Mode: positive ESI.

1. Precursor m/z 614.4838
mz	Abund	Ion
614.4826	999	C31H68NO10+ precursor
597.4573	244	C31H65O10+ loss of NH3
133.0860	135	C6H13O3+
89.0603	111	C4H9O2+
177.1130	75
598.4602	72
221.1397	35	C13H19NO2+•
271.2640	34	C17H35O2+
415.2470	29
99.1189	28
85.1022	24
599.4595	24
111.1195	20
315.2910	19
134.0889	17
553.4424	17
611.3888	16
371.2241	15
612.4584	15
385.1694	13
127.1518	12
265.1776	12
309.1775	12
183.2049	12
337.0995	12
379.7918	12
410.7431	11
543.6528	11
What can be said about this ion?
Ion formula probably C31H68NO10+. This scan alone may not settle the call. Estimated probability 0.72. Observed at 6.5 min.

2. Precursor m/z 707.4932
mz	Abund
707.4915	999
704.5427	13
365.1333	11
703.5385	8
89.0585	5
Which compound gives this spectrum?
Ion formula probably C35H72NaO12+. This ion alone may not settle the call. Observed at 6.5 min.

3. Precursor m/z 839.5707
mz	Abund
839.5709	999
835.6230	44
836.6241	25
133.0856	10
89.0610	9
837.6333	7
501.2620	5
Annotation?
Ion formula probably C41H84NaO15+. This ion alone may not settle the call. Observed at 6.5 min.

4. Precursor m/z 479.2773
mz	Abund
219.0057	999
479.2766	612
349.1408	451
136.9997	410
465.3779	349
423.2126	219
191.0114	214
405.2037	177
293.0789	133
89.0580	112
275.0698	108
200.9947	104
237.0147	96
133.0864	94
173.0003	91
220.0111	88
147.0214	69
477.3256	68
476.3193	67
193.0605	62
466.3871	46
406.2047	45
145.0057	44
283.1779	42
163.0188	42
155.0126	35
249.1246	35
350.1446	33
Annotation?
Precursor loses C4H8 to 423.2126. By mass alone: 133.0864 C6H13O3+. Observed at 6.6 min.

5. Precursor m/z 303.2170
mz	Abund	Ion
89.0234	999	C3H5O3+
145.0864	974	C7H13O3+
201.1492	143	C11H21O3+
146.0901	81
90.0263	42
173.0785	25
Best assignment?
[M+H]+ of C16H30O5, probably dibutyl 2-butoxybutanedioate, CCCCOC(=O)CC(OCCCC)C(=O)OCCCC. Estimated probability 0.72. Observed at 6.6 min.
Ranked candidates for C16H30O5 [M+H]+: dibutyl 2-butoxybutanedioate, CCCCOC(=O)CC(OCCCC)C(=O)OCCCC: 72%; bis(2-methylpropyl) 2-(2-methylpropoxy)butanedioate, CC(C)COC(=O)CC(OCC(C)C)C(=O)OCC(C)C: 3%; something else: 25%

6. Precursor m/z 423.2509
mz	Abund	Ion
180.9899	999	C4H6O6P+
237.0522	358	C8H14O6P+
152.9949	297	C3H6O5P+
423.2505	290	C20H40O7P+ precursor
367.1881	251	C16H32O7P+ loss of C4H8
293.1150	238	C12H22O6P+
199.0007	223	C4H8O7P+
162.9796	209	C4H4O5P+
311.1253	203	C12H24O7P+
134.9842	144	C3H4O4P+
349.1769	129	C16H30O6P+ loss of C4H10O
255.0636	48	C8H16O7P+
181.9937	43
368.1924	42
238.0565	35
294.1189	31
350.1823	25
312.1293	24
Identity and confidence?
[M+H]+ of C20H39O7P, probably dibutyl 2-dibutoxyphosphorylbutanedioate, CCCCOC(=O)CC(C(=O)OCCCC)P(=O)(OCCCC)OCCCC. Estimated probability 0.76. Observed at 6.6 min.
Ranked candidates for C20H39O7P [M+H]+: dibutyl 2-dibutoxyphosphorylbutanedioate, CCCCOC(=O)CC(C(=O)OCCCC)P(=O)(OCCCC)OCCCC: 76%; something else: 24%

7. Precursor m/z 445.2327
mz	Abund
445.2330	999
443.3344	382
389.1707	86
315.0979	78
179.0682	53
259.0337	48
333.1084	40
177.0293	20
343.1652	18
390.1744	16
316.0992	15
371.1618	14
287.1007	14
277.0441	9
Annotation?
Ion formula probably C20H39NaO7P+. Observed at 6.6 min.

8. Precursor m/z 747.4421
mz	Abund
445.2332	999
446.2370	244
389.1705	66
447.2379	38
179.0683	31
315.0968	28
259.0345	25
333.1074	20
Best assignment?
Ranked ion formulas (unconfirmed): C40H63N2O11+ (91% of fragment height). Observed at 6.6 min.

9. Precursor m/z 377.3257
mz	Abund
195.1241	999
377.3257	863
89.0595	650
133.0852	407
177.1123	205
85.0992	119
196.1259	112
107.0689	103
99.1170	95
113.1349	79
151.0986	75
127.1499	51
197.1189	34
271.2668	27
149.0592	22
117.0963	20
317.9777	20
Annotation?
Ion formula probably C21H45O5+. This ion alone may not settle the call. Observed at 6.7 min.

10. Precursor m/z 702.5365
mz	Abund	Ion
702.5367	999	C35H76NO12+ precursor
133.0852	218	C6H13O3+
89.0591	187	C4H9O2+
685.5107	137	C35H73O12+ loss of NH3
177.1116	82	C8H17O4+
686.5125	55
85.1008	31	C6H13+
117.0918	30	C6H13O2+
134.0883	29
99.1148	27
127.1480	27	C9H19+
183.2099	27	C13H27+
113.1330	21	C8H17+
503.3038	19	C22H47O12+
699.4076	19
355.2864	18
371.2230	18	C23H31O4+
221.1349	17
641.4846	14	C33H69O11+ loss of C2H7NO
687.5453	14
141.1640	13	C10H21+
87.0452	12
271.2554	12
315.2928	12
687.5138	11
680.1468	11
373.2250	10
700.4641	10
What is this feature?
[M+NH4]+ of C35H72O12; a weak lead is CCCCCCCCCCCCCOCCOCCOCCOCCOCCOCCOCCOCCOCCOCCOCCO or something close to it. Likely class: Organooxygen compounds. Estimated probability 0.51. Observed at 6.7 min.
Ranked candidates for C35H72O12 [M+NH4]+: CCCCCCCCCCCCCOCCOCCOCCOCCOCCOCCOCCOCCOCCOCCOCCO: 41%; CC(C)CCCCCCCCCCOCCOCCOCCOCCOCCOCCOCCOCCOCCOCCOCCO: 7%; something else: 52%

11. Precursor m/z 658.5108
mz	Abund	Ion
658.5106	999	C33H72NO11+ precursor
89.0597	199	C4H9O2+
133.0864	178	C6H13O3+
641.4798	175	C33H69O11+ loss of NH3
177.1118	106	C8H17O4+
642.4863	68
315.2859	38
183.2121	33
117.0905	29	C6H13O2+
355.2800	29
85.1017	27	C6H13+
271.2650	27
459.2801	25	C20H43O11+
643.4826	22
597.4641	19
460.2808	18
87.0432	18	C4H7O2+
221.1405	18
91.0730	15
99.1160	13	C7H15+
90.0637	13
337.1032	12
265.1689	12
656.4525	9
127.1470	9	C9H19+
125.1287	9
371.2274	8	C16H35O9+
131.0712	8
Identity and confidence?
[M+NH4]+ of C33H68O11; a weak lead is C13-Alcohol-10-ethoxylate, CCCCCCCCCCCCCOCCOCCOCCOCCOCCOCCOCCOCCOCCOCCO or something close to it. Likely class: Organooxygen compounds. Estimated probability 0.52. Observed at 6.7 min.
Ranked candidates for C33H68O11 [M+NH4]+: C13-Alcohol-10-ethoxylate, CCCCCCCCCCCCCOCCOCCOCCOCCOCCOCCOCCOCCOCCOCCO: 40%; CC(C)CCCCCCCCCCOCCOCCOCCOCCOCCOCCOCCOCCOCCOCCO: 7%; something else: 53%

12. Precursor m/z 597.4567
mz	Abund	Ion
597.4572	999	C31H65O10+ precursor
89.0607	935
133.0854	841	C6H13O3+
177.1116	444	C8H17O4+
595.2579	431
415.2536	421	C18H39O10+
315.2922	315
183.2134	257
85.1017	160	C6H13+
271.2620	154	C17H35O2+
311.2532	145
416.2515	139
371.2290	125	C16H35O9+
221.1374	124	C10H21O5+
553.4330	112	C29H61O9+ loss of C2H4O
99.1168	111	C7H15+
117.0923	108
227.2338	87
265.1638	86	C12H25O6+
127.1495	74
178.1172	72
327.2011	72	C14H31O8+
90.0634	68
316.2946	63
375.1388	60
131.0712	59
184.2133	57
97.1004	54	C7H13+
Best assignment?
Ion formula probably C31H65O10+. This scan alone may not settle the call. Estimated probability 0.80. Observed at 6.7 min.
Ranked candidates for C31H64O10 [M+H]+: CCCCCCCCCCCCCOCCOCCOCCOCCOCCOCCOCCOCCOCCO: 10%; CCCCCCCC(CCCCC)OCCOCCOCCOCCOCCOCCOCCOCCOCCO: 3%; something else: 87%

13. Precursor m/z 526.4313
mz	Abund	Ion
526.4322	999	C27H60NO8+ precursor
509.4047	870	C27H57O8+ loss of NH3
510.4085	262
327.2019	236	C14H31O8+
133.0871	215
89.0593	191
177.1132	131
85.1012	65	C6H13+
315.2905	58
271.2645	47
328.2051	47
221.1391	45
511.4126	38
178.1144	22
465.3817	22
183.2125	22
134.0858	21
283.1762	20
90.0641	19
117.0909	18
265.1636	17
What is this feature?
Ion formula probably C27H60NO8+. This ion alone may not settle the call. Estimated probability 0.87. Observed at 6.8 min.

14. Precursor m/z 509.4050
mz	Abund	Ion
327.2007	999	C14H31O8+
133.0863	830
89.0594	700
509.4046	636	C27H57O8+ precursor
177.1128	375
183.2138	156
271.2654	145
283.1754	131	C12H27O7+
328.2007	128
85.1015	126	C6H13+
227.2446	123
221.1415	118
329.2109	92
315.2892	91	C19H39O3+
239.1496	76	C10H23O6+
184.2133	69
141.1652	65
421.3646	63
149.0614	62
87.0446	51	C4H7O2+
284.1875	50
506.3438	48
132.9899	44
370.2284	41
175.1384	40
99.1180	39
113.1329	39
240.1431	39
What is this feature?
Ion C27H57O8+, likely [M+H]+ of C27H56O8; structure open. Estimated probability 0.87. Observed at 6.8 min.
Ranked candidates for C27H56O8 [M+H]+: CCCCCCCCCCCCCOCCOCCOCCOCCOCCOCCOCCO: 27%; CC(C)CCCCCCCCCCOCCOCCOCCOCCOCCOCCOCCO: 11%; something else: 62%

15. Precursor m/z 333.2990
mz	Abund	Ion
151.0961	999	C6H15O4+
89.0596	497
149.0587	461
133.0868	203
333.2983	191	C19H41O4+ precursor
85.1017	117	C6H13+
99.1202	72
107.0684	68
183.2139	46
152.0980	42
150.0586	37
113.1281	34
127.1566	31
184.2116	29
265.1817	27
297.2550	27
255.0542	24
85.0817	24
120.9679	23
188.9258	21
141.1658	21
Identity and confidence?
Ion C19H41O4+, likely [M+H]+ of C19H40O4; structure open. Likely class: Organooxygen compounds. This scan alone may not settle the call. Estimated probability 0.90. Observed at 6.8 min.
Ranked candidates for C19H40O4 [M+H]+: 2-[2-(2-tridecoxyethoxy)ethoxy]ethanol, CCCCCCCCCCCCCOCCOCCOCCO: 46%; 2-[2-[2-(11-methyldodecoxy)ethoxy]ethoxy]ethanol, CC(C)CCCCCCCCCCOCCOCCOCCO: 4%; something else: 50%

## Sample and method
Organism: Homo sapiens
Mass spectrometer: maXis
Material: feces
Dataset: Danone fermentation study
